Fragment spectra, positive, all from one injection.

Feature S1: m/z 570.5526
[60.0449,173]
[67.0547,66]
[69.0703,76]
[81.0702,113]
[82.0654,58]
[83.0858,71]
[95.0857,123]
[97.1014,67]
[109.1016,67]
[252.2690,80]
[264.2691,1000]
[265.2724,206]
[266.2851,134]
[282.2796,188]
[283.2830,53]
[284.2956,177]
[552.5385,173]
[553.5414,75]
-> Small ions: 109.1016 C8H13+, 97.1014 C7H13+, 95.0857 C7H11+, 83.0858 C6H11+, 82.0654 C5H8N+, 81.0702 C6H9+, 69.0703 C5H9+, 67.0547 C5H7+, 60.0449 C2H6NO+. RT = 7.2 min

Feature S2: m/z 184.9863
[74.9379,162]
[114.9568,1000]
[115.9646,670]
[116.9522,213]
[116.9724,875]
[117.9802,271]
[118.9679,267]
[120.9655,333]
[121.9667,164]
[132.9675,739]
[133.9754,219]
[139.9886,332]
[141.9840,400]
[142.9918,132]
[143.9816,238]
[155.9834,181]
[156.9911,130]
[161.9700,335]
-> Likely inorganic or metal-containing ion. Confidence 0.80. RT = 7.3 min

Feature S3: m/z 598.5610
[61.0112,795] C2H5S+
[67.0547,297] C5H7+
[69.0703,217] C5H9+
[70.0656,248] C4H8N+
[81.0702,461] C6H9+
[83.0858,250] C6H11+
[95.0858,509] C7H11+
[97.1015,238] C7H13+
[109.1016,319] C8H13+
[123.1174,157] C9H15+
[266.2848,759] C18H36N+
[286.2568,202] C17H36NS+
[297.2617,377] C19H37S+
[314.2883,1000] C19H40NS+
[315.2723,221] C19H39OS+
[315.2914,204]
[332.2988,324] C19H42NOS+
[580.5502,303] C37H74NOS+ loss of H2O
-> Best ion formula, uncertain: C37H76NO2S+. Confidence 0.62. RT = 7.3 min

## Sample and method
Source: Mus musculus
Acquired on: Q Exactive
Material: feces
Title: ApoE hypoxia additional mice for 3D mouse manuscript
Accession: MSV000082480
